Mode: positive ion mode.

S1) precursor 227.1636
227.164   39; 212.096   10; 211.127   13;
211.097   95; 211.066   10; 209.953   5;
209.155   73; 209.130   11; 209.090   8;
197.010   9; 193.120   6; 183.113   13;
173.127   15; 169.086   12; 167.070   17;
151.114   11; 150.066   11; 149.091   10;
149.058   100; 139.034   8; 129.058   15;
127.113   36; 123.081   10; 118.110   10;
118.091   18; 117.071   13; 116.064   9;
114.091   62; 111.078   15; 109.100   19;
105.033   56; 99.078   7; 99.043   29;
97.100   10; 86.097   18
Fragments with one fitting formula: 127.113 C8H15O+, 97.100 C7H13+. No confident formula. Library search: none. It comes off at 1.5 min.

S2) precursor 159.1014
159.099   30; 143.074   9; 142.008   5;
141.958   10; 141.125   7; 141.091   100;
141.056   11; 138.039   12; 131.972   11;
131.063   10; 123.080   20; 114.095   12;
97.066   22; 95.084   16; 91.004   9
The ion is C8H15O3+. This scan alone may not settle the call. Estimated probability 0.91. It comes off at 1.5 min.
Peak assignments: 97.066 = C6H9O+ (C2H6O2 lost); 123.080 = C8H11O+ (2 H2O lost); 141.091 = C8H13O2+ (H2O lost)

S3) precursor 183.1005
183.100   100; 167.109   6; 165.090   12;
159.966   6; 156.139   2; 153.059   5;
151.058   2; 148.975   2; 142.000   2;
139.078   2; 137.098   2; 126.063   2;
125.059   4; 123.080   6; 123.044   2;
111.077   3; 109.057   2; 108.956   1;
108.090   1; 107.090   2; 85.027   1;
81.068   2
Ion formula probably C10H15O3+. It comes off at 1.5 min.

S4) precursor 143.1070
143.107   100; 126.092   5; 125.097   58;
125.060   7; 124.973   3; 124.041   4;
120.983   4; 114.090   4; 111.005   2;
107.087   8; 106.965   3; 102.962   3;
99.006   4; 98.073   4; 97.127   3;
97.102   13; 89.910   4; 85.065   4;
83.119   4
C8H15O2+; most likely C8H14O2 as [M+H]+. No structure assigned. This scan alone may not settle the call. Estimated probability 0.87. It comes off at 1.5 min.
Ranked candidates for C8H14O2 [M+H]+: CCCC1CCCC(=O)O1: 20%; 2-hydroxy-2,5,5-trimethylcyclopentan-1-one, CC1(C)CCC(C)(O)C1=O: 4%; gamma-Octanolactone, CCCCC1CCC(=O)O1: 3%; 3,6-Octanedione, CCC(=O)CCC(=O)CC: 3%; not listed: 70%
Peak assignments: 85.065 = C5H9O+ (C3H6O lost); 97.102 = C7H13+ (CH2O2 lost); 107.087 = C8H11+ (2 H2O lost); 125.097 = C8H13O+ (H2O lost); 143.107 = precursor

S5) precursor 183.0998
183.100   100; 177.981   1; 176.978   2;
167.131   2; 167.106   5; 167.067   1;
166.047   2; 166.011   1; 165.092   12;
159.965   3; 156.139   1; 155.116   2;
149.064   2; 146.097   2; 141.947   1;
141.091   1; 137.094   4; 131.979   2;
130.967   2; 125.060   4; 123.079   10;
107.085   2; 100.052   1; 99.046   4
Ion formula probably C6H11N6O+. This scan alone may not settle the call. It comes off at 1.5 min.

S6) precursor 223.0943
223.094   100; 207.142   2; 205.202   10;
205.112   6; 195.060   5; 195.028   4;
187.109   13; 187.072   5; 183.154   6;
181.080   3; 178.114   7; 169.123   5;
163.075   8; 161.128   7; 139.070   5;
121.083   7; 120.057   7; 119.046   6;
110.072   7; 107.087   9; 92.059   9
Ion formula probably C10H16NaO4+. This scan alone may not settle the call. It comes off at 1.6 min.

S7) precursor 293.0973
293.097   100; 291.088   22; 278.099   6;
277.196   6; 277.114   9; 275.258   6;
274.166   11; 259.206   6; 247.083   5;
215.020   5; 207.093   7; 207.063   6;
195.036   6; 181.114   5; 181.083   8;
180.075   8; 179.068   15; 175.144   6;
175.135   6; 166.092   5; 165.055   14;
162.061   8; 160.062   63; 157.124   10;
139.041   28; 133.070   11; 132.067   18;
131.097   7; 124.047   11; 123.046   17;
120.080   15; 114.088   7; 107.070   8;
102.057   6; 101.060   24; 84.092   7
[M+H]+ of C10H16N2O8; best candidate, uncertain: EDTA, O=C(O)CN(CCN(CC(=O)O)CC(=O)O)CC(=O)O. It comes off at 1.6 min.

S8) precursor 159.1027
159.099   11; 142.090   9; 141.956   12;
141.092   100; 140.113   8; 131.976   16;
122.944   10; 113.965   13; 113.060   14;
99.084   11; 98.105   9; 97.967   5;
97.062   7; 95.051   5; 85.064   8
C8H15O3+; most likely C8H14O3 as [M+H]+. No structure assigned. This scan alone may not settle the call. Estimated probability 0.79. It comes off at 1.6 min.
Ranked candidates for C8H14O3 [M+H]+: 5-Oxooctanoic acid, CCCC(=O)CCCC(=O)O: 10%; 3-butyl-3-hydroxyoxolan-2-one, CCCCC1(O)CCOC1=O: 3%; not listed: 87%
Peak assignments: 85.064 = C5H9O+ (C3H6O2 lost); 113.060 = C6H9O2+ (C2H6O lost); 141.092 = C8H13O2+ (H2O lost)

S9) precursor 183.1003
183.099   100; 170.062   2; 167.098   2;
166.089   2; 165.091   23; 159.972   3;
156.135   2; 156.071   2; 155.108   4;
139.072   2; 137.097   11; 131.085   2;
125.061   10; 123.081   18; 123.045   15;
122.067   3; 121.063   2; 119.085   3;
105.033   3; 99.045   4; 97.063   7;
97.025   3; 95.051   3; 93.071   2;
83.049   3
Neutral losses: CH2O2 + H2O to 119.085. Fragments with one fitting formula: 137.097 C9H13O+, 131.085 C10H11+, 119.085 C9H11+, 93.071 C7H9+. No confident formula. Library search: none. It comes off at 1.6 min.

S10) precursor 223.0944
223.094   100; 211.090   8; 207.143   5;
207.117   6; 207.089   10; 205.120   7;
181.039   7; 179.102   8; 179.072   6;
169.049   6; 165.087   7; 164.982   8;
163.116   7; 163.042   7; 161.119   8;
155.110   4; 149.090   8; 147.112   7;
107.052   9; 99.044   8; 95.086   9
Ion formula probably C10H16NaO4+. This scan alone may not settle the call. It comes off at 1.6 min.

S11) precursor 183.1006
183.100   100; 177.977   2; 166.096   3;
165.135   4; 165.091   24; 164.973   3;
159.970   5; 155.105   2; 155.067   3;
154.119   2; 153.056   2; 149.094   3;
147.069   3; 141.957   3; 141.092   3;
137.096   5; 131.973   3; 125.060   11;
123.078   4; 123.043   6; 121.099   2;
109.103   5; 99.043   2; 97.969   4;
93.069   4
Neutral losses: H2O to 165.091. Formula candidates: C10H15O3+ 0.90. If right, neutral C10H14O3, [M+H]+. Under C10H15O3+: assigned ions: 165.091 C10H13O2+, 155.105 C9H15O2+, 137.096 C9H13O+, 125.060 C7H9O2+, 99.043 C5H7O2+, 93.069 C7H9+. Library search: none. It comes off at 1.6 min.

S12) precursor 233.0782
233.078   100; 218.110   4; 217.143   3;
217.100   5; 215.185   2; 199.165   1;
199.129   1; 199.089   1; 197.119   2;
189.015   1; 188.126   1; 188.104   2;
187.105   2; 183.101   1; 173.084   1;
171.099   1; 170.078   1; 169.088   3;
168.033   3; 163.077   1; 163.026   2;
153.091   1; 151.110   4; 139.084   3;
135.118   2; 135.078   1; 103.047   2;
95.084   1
Ion formula probably C11H14NaO4+. This ion alone may not settle the call. It comes off at 1.6 min.

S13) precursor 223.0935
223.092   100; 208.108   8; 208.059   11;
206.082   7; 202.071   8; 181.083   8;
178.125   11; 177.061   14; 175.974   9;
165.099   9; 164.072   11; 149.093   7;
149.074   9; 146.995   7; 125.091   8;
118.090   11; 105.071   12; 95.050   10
Ion formula probably C10H16NaO4+. This scan alone may not settle the call. It comes off at 1.6 min.

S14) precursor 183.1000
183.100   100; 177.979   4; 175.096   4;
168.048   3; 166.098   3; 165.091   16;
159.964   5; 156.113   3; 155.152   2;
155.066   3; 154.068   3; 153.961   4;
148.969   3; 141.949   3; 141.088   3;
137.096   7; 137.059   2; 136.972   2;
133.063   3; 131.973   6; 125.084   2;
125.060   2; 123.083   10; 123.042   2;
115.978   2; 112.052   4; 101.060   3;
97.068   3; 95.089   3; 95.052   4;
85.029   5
The ion is C10H15O3+. This scan alone may not settle the call. It comes off at 1.6 min.

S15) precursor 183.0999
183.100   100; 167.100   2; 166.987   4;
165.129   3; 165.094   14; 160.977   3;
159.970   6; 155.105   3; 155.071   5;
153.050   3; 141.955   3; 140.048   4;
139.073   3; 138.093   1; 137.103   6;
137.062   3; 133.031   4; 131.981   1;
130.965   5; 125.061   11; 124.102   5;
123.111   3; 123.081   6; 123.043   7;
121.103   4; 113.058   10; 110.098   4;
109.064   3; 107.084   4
The ion is C10H15O3+. This scan alone may not settle the call. It comes off at 1.6 min.

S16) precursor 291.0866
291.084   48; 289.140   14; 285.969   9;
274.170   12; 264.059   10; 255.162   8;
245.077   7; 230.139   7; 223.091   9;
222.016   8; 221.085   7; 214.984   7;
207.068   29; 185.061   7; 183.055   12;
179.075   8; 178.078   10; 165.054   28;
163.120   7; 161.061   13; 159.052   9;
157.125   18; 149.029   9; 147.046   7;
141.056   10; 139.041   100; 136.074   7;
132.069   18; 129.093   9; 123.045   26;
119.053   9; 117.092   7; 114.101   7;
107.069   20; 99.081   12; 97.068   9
The ion is C15H15O6+. Some main peaks are unassigned, so the spectrum may be mixed. It comes off at 1.7 min.

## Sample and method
Organism listed for the study: Homo sapiens
Mass spectrometer: maXis
Preparation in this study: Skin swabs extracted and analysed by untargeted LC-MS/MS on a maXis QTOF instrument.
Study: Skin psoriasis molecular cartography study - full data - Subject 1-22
Tags: Skin, Psoriasis
Accession: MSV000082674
